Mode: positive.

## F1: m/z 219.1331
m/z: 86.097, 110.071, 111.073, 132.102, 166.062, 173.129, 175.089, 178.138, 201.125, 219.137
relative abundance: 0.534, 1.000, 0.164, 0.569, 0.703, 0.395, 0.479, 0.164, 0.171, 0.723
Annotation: Possibly a dimer of the ion at 110.071. Low-mass fragments fit 110.071 C5H8N3+, 86.097 C5H12N+. Possible markers: 110.071 (histidine immonium), 86.097 (leucine or isoleucine immonium). Observed at 33 s.

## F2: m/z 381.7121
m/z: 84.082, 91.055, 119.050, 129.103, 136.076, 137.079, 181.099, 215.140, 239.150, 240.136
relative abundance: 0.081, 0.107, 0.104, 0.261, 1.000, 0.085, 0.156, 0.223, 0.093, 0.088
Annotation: Low-mass fragments fit 91.055 C7H7+, 84.082 C5H10N+. Observed at 36 s.

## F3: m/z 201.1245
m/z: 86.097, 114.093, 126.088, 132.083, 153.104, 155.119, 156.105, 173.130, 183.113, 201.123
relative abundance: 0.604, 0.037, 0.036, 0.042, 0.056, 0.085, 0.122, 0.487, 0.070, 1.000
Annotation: Composition C9H17N2O3+; not identified further. Estimated probability 0.99. Observed at 38 s.
Peak formulas, by exact mass: 201.123 C9H17N2O3+ precursor | 183.113 C9H15N2O2+ (H2O lost) | 173.130 C8H17N2O2+ (CO lost) | 155.119 C8H15N2O+ (CH2O2 lost) | 153.104 C8H13N2O+ (CH4O2 lost) | 114.093 C6H12NO+ (C3H5NO2 lost) | 86.097 C5H12N+
Chance of each structure: Serylleucine, CC(C)CC(NC(=O)C(N)CO)C(=O)O as [M+H-H2O]+ (30%) | CC(C)CC1N=C(O)C(CO)N=C1O as [M+H]+ (16%) | Cyclo-(Ile-Ser), CCC(C)C1NC(=O)C(CO)NC1=O as [M+H]+ (3%) | something else (51%)

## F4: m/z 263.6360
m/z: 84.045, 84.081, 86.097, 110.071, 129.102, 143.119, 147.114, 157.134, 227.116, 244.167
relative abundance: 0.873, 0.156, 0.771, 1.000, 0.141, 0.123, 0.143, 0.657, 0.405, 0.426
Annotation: Unknown. Observed at 39 s.

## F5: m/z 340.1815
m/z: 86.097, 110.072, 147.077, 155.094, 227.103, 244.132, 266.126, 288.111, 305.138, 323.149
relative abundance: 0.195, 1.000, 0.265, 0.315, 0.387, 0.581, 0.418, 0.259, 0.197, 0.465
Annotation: Low-mass fragments fit 147.077 C5H11N2O3+, 86.097 C5H12N+. Possible markers: 86.097 (leucine or isoleucine immonium). Observed at 43 s.

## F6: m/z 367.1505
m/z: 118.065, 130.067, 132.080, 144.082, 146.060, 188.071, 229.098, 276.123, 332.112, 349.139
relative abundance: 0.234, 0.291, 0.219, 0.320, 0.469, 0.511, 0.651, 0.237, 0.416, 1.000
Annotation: Likely 1-beta-D-Glucopyranosyl-L-tryptophan, NC(Cc1cn(C2OC(CO)C(O)C(O)C2O)c2ccccc12)C(=O)O or a close isomer (C17H22N2O7, [M+H]+). Estimated probability 0.83. Observed at 51 s.
Peak formulas, by exact mass: 349.139 C17H21N2O6+ (H2O lost) | 276.123 C15H18NO4+ (C2H5NO3 lost) | 229.098 C13H13N2O2+ | 188.071 C11H10NO2+ | 146.060 C9H8NO+ | 144.082 C10H10N+ | 130.067 C9H8N+ | 118.065 C8H8N+
Chance of each structure for C17H22N2O7 [M+H]+: Tryptophan 2-C-mannoside, NC(Cc1c(C2OC(CO)C(O)C(O)C2O)[nH]c2ccccc12)C(=O)O (30%) | 1-beta-D-Glucopyranosyl-L-tryptophan, NC(Cc1cn(C2OC(CO)C(O)C(O)C2O)c2ccccc12)C(=O)O (22%) | O=C(O)C1Cc2c([nH]c3ccccc23)C(C(O)C(O)C(O)C(O)CO)N1 (3%) | something else (45%)

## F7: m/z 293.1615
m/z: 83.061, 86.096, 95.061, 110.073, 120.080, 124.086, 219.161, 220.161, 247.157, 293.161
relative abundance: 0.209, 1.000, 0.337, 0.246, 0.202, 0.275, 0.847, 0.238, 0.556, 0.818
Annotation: C14H21N4O3+; most likely C14H20N4O3 as [M+H]+. No structure assigned. A better scan would help confirm this. Estimated probability 0.76. Observed at 51 s.
Peak formulas, by exact mass: 293.161 C14H21N4O3+ precursor | 247.157 C13H19N4O+ (CH2O2 lost) | 219.161 C12H19N4+ (C2H2O3 lost) | 95.061 C5H7N2+ | 86.096 C5H12N+ | 83.061 C4H7N2+

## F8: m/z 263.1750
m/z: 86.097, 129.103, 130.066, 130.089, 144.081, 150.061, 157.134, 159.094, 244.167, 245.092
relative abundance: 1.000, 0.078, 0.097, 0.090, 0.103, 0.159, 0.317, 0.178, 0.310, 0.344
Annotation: Low-mass fragments fit 144.081 C10H10N+, 130.066 C9H8N+, 86.097 C5H12N+. Possible markers: 86.097 (leucine or isoleucine immonium). Observed at 57 s.

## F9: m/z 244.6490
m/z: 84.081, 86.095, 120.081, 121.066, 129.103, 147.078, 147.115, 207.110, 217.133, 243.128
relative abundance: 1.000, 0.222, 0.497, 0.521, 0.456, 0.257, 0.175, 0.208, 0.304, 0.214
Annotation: No confident match or formula. Observed at 57 s.

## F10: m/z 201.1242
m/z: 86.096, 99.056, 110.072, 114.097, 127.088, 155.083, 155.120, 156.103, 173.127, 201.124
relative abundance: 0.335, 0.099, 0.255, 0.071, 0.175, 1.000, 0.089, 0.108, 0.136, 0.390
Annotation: C9H17N2O3+; most likely C9H16N2O3 as [M+H]+. No structure assigned. A better scan would help confirm this. Estimated probability 0.76. Observed at 59 s.
Peak formulas, by exact mass: 201.124 C9H17N2O3+ precursor | 156.103 C8H14NO2+ (CH3NO lost) | 155.083 C7H11N2O2+ (C2H6O lost) | 127.088 C6H11N2O+ (C3H6O2 lost) | 99.056 C4H7N2O+
Chance of each structure for C9H16N2O3 [M+H]+: CC(C)CC1N=C(O)C(CO)N=C1O (12%) | something else (88%)

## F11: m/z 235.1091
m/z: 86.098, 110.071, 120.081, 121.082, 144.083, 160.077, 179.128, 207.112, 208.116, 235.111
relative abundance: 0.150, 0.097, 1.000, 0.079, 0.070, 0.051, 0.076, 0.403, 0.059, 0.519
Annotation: C12H15N2O3+; most likely C12H14N2O3 as [M+H]+. No structure assigned. A better scan would help confirm this. Estimated probability 0.83. Observed at 60 s.
Peak formulas, by exact mass: 235.111 C12H15N2O3+ precursor | 160.077 C10H10NO+ (C2H5NO2 lost)
Chance of each structure: CYCLO(-PHE-SER), O=C1NC(Cc2ccccc2)C(=O)NC1CO as [M+H]+ (34%) | Ser-phe, NC(CO)C(=O)NC(Cc1ccccc1)C(=O)O as [M+H-H2O]+ (4%) | something else (62%)

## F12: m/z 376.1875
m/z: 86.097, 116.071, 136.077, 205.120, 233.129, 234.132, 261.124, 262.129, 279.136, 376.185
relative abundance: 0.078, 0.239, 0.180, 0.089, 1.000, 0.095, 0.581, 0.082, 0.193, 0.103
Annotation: Likely Pro-Tyr-Pro, O=C(NC(Cc1ccc(O)cc1)C(=O)N1CCCC1C(=O)O)C1CCCN1 or a close isomer (C19H25N3O5, [M+H]+). Estimated probability 0.73. Observed at 61 s.
Peak formulas, by exact mass: 376.185 C19H26N3O5+ precursor | 279.136 C14H19N2O4+ (C5H7NO lost) | 261.124 C14H17N2O3+ | 233.129 C13H17N2O2+ | 205.120 C8H17N2O4+ | 136.077 C8H10NO+ | 116.071 C5H10NO2+ | 86.097 C5H12N+
Chance of each structure for C19H25N3O5 [M+H]+: Pro-Tyr-Pro, O=C(NC(Cc1ccc(O)cc1)C(=O)N1CCCC1C(=O)O)C1CCCN1 (73%) | something else (27%)

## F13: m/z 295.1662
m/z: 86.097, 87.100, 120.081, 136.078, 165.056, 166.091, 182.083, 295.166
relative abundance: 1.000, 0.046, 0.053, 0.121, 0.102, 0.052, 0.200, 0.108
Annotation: Tentatively H-Leu-Tyr-OH, CC(C)CC(N)C(=O)NC(Cc1ccc(O)cc1)C(=O)O or a related isomer (C15H22N2O4, [M+H]+). Estimated probability 0.67. Observed at 64 s.
Peak formulas, by exact mass: 295.166 C15H23N2O4+ precursor | 182.083 C9H12NO3+ | 165.056 C9H9O3+ | 136.078 C8H10NO+ | 86.097 C5H12N+
Chance of each structure for C15H22N2O4 [M+H]+: H-Leu-Tyr-OH, CC(C)CC(N)C(=O)NC(Cc1ccc(O)cc1)C(=O)O (67%) | Ile-Tyr, CCC(C)C(N)C(=O)NC(Cc1ccc(O)cc1)C(=O)O (12%) | something else (21%)

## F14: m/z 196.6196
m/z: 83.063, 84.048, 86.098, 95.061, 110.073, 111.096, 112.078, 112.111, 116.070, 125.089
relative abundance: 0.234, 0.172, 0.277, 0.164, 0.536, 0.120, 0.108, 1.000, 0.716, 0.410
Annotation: No confident match or formula. Observed at 65 s.

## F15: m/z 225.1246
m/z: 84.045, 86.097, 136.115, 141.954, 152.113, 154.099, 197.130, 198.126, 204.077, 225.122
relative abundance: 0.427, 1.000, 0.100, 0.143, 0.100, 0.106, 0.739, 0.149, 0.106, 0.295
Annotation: C11H17N2O3+; most likely C11H16N2O3 as [M+H]+. No structure assigned. Estimated probability 0.75. Observed at 65 s.
Peak formulas, by exact mass: 225.122 C11H17N2O3+ precursor | 197.130 C10H17N2O2+ (CO lost) | 86.097 C5H12N+ | 84.045 C4H6NO+
Chance of each structure for C11H18N2O4 [M+H-H2O]+: Pyroglutamylleucine, CC(C)CC(NC(=O)C1CCC(=O)N1)C(=O)O (15%) | PyroglutamylIsoleucine, CCC(C)C(NC(=O)C1CCC(=O)N1)C(=O)O (4%) | something else (81%)

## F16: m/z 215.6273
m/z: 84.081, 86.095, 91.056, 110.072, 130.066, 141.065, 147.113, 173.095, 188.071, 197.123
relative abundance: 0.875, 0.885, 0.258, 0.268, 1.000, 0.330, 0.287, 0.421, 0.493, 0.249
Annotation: Unassigned. Observed at 65 s.

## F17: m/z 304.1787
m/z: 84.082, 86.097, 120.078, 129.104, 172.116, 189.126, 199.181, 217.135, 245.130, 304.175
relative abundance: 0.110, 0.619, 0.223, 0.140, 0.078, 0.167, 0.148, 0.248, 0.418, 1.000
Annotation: Low-mass fragments fit 129.104 C6H13N2O+, 86.097 C5H12N+, 84.082 C5H10N+. Possible markers: 86.097 (leucine or isoleucine immonium), 84.082 (lysine or pipecolate immonium). Observed at 65 s.

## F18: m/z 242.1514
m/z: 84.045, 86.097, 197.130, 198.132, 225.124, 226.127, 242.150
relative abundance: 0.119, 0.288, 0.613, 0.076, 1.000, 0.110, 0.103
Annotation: Tentatively CC(C)CC1NC(=O)C(CCC(N)=O)NC1=O or a related isomer (C11H19N3O3, [M+H]+). Class: Carboxylic acids and derivatives. Estimated probability 0.63. Observed at 65 s.
Peak formulas, by exact mass: 242.150 C11H20N3O3+ precursor | 225.124 C11H17N2O3+ (NH3 lost) | 197.130 C10H17N2O2+ (CH3NO lost) | 86.097 C5H12N+ | 84.045 C4H6NO+
Chance of each structure for C11H19N3O3 [M+H]+: CC(C)CC1NC(=O)C(CCC(N)=O)NC1=O (63%) | 3-(5-butan-2-yl-3,6-dioxopiperazin-2-yl)propanamide, CCC(C)C1NC(=O)C(CCC(N)=O)NC1=O (in silico) (3%) | something else (34%)

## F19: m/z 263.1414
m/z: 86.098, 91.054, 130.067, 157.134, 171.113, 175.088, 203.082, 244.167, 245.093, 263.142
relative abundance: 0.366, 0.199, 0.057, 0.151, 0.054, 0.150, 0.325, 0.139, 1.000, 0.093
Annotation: Ion formula probably C14H19N2O3+. A better scan would help confirm this. Observed at 66 s.

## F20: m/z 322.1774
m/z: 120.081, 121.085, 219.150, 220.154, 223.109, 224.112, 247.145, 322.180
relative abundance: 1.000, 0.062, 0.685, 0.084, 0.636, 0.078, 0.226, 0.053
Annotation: Likely Val-Phe-Gly, CC(C)C(N)C(=O)NC(Cc1ccccc1)C(=O)NCC(=O)O or a close isomer (C16H23N3O4, [M+H]+). Class: Polypeptides. Estimated probability 0.79. Observed at 68 s.
Peak formulas, by exact mass: 247.145 C14H19N2O2+ (C2H5NO2 lost) | 223.109 C11H15N2O3+ (C5H9NO lost) | 219.150 C13H19N2O+
Chance of each structure for C16H23N3O4 [M+H]+: Val-Phe-Gly, CC(C)C(N)C(=O)NC(Cc1ccccc1)C(=O)NCC(=O)O (79%) | something else (21%)

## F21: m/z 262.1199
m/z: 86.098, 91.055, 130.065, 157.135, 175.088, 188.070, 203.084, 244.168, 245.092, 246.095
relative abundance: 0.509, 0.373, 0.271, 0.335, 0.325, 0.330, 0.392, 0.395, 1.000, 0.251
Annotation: Tentatively Glycyl-tryptophan, NCC(=O)NC(Cc1c[nH]c2ccccc12)C(=O)O or a related isomer (C13H15N3O3, [M+H]+). Estimated probability 0.50. Observed at 68 s.
Peak formulas, by exact mass: 245.092 C13H13N2O3+ (NH3 lost) | 203.084 C11H11N2O2+ (C2H5NO lost) | 175.088 C10H11N2O+ (C3H5NO2 lost) | 130.065 C9H8N+ | 91.055 C7H7+
Chance of each structure for C13H15N3O3 [M+H]+: Glycyl-tryptophan, NCC(=O)NC(Cc1c[nH]c2ccccc12)C(=O)O (25%) | Trp-gly, NC(Cc1c[nH]c2ccccc12)C(=O)NCC(=O)O (6%) | something else (69%)

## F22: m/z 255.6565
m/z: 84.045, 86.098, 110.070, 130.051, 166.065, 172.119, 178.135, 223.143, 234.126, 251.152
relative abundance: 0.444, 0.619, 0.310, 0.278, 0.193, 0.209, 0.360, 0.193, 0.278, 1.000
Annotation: Unknown. Observed at 70 s.

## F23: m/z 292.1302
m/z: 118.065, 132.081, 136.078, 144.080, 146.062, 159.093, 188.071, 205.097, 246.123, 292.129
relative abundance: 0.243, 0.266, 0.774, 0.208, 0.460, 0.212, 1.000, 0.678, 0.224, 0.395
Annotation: Likely NC(CO)C(=O)NC(Cc1c[nH]c2ccccc12)C(=O)O or a close isomer (C14H17N3O4, [M+H]+). Class: Carboxylic acids and derivatives. Estimated probability 0.73. Observed at 72 s.
Peak formulas, by exact mass: 292.129 C14H18N3O4+ precursor | 205.097 C11H13N2O2+ (C3H5NO2 lost) | 188.071 C11H10NO2+ | 159.093 C10H11N2+ | 146.062 C9H8NO+ | 136.078 C8H10NO+ | 132.081 C9H10N+ | 118.065 C8H8N+
Chance of each structure for C14H17N3O4 [M+H]+: NC(CO)C(=O)NC(Cc1c[nH]c2ccccc12)C(=O)O (73%) | NC(COC(=O)C(N)Cc1c[nH]c2ccccc12)C(=O)O (4%) | something else (23%)

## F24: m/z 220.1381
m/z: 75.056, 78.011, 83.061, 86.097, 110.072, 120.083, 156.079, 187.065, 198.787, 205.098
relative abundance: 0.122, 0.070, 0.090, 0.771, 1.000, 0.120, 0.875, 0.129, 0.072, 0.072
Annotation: Low-mass fragments fit 86.097 C5H12N+. Possible markers: 86.097 (leucine or isoleucine immonium). Observed at 72 s.

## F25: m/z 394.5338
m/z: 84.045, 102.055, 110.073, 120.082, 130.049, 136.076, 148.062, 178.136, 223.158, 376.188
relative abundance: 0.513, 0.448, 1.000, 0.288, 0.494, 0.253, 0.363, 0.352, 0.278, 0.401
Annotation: Low-mass fragments fit 102.055 C4H8NO2+, 84.045 C4H6NO+. Possible markers: 84.045 (glutamate or glutamine fragment). Observed at 74 s.

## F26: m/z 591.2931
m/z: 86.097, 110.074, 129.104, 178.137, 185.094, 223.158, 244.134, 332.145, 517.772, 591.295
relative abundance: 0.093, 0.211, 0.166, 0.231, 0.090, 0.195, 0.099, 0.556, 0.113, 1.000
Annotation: Low-mass fragments fit 129.104 C6H13N2O+, 86.097 C5H12N+. Possible markers: 86.097 (leucine or isoleucine immonium). Tentative formulas, best first: C32H40FN6O2S+ (score 0.25, explains 91%). Observed at 74 s.

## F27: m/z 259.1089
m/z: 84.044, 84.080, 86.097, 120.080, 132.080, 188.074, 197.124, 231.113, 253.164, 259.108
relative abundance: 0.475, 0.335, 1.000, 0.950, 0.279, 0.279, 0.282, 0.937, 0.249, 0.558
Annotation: C14H15N2O3+; most likely C14H14N2O3 as [M+H]+. No structure assigned. Observed at 74 s.

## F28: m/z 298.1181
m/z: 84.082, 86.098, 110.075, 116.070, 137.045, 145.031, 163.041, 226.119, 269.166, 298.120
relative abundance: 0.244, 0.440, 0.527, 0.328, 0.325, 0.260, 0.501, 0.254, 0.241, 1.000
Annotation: Ion formula probably C14H17N3NaO3+. Another ion of the same compound would help confirm this. Observed at 75 s.

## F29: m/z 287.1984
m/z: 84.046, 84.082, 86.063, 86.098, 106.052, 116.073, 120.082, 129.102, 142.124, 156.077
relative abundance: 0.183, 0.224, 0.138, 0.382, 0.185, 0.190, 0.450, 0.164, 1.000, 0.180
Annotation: Ion formula probably C14H27N2O4+. Estimated probability 0.52. Observed at 75 s.
Peak formulas, by exact mass: 142.124 C8H16NO+ | 129.102 C6H13N2O+ | 86.098 C5H12N+ | 84.082 C5H10N+ | 84.046 C4H6NO+

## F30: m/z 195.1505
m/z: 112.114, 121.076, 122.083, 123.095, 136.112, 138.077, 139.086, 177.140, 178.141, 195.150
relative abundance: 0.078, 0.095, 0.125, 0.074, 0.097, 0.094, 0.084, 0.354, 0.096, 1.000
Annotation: Ion formula probably C11H19N2O+. Estimated probability 0.89. Observed at 78 s.
Peak formulas, by exact mass: 195.150 C11H19N2O+ precursor | 177.140 C11H17N2+ (H2O lost) | 136.112 C9H14N+ (C2H5NO lost) | 122.083 C7H10N2+• | 121.076 C7H9N2+ (C4H10O lost) | 112.114 C7H14N+ (C4H5NO lost)

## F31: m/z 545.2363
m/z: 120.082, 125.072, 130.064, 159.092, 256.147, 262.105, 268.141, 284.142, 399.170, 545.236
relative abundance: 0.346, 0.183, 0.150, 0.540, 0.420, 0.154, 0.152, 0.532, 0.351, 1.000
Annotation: Ion formula probably C25H33N6O8+. A better scan would help confirm this. Estimated probability 0.79. Observed at 78 s.
Peak formulas, by exact mass: 545.236 C25H33N6O8+ precursor | 399.170 C20H23N4O5+ | 262.105 C9H16N3O6+ | 256.147 C15H18N3O+ | 159.092 C10H11N2+ | 125.072 C6H9N2O+

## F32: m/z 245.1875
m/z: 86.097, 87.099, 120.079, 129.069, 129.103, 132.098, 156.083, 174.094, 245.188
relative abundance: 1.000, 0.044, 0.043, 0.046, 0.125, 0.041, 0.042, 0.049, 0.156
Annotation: Likely Leucylleucine, CC(C)CC(N)C(=O)NC(CC(C)C)C(=O)O or a close isomer (C12H24N2O3, [M+H]+). Class: Carboxylic acids and derivatives. Estimated probability 0.73. Observed at 80 s.
Peak formulas, by exact mass: 245.188 C12H25N2O3+ precursor | 129.103 C6H13N2O+ | 86.097 C5H12N+

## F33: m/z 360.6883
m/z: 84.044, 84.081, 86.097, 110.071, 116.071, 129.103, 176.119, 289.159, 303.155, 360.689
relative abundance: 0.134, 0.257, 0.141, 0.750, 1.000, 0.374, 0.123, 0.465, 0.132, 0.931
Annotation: Low-mass fragments fit 116.071 C5H10NO2+, 86.097 C5H12N+, 84.081 C5H10N+, 84.044 C4H6NO+. Possible markers: 84.081 (lysine or pipecolate immonium). Observed at 81 s.

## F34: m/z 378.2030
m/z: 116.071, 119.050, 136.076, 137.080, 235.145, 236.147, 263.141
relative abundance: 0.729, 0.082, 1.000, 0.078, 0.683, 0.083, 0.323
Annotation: Likely Tyr-Val-Pro, CC(C)C(NC(=O)C(N)Cc1ccc(O)cc1)C(=O)N1CCCC1C(=O)O or a close isomer (C19H27N3O5, [M+H]+). Estimated probability 0.78. Observed at 82 s.
Peak formulas, by exact mass: 263.141 C14H19N2O3+ | 235.145 C13H19N2O2+ | 136.076 C8H10NO+ | 119.050 C8H7O+ | 116.071 C5H10NO2+
Chance of each structure for C19H27N3O5 [M+H]+: Tyr-Val-Pro, CC(C)C(NC(=O)C(N)Cc1ccc(O)cc1)C(=O)N1CCCC1C(=O)O (78%) | something else (22%)

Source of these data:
Species named by the depositors: Homo sapiens
MS platform: maXis
Run details: material: culture supernatant; medium: tryptic soy broth; extract: SPE, 100% methanol elution; strain: Clostridium orbiscindens 1 3 50AFAA; method: C18 reverse phase, positive ESI, maXis Impact HD; setting: anaerobic
Dataset: HMP cultures full set
Tags: bacteria, cultures, gut
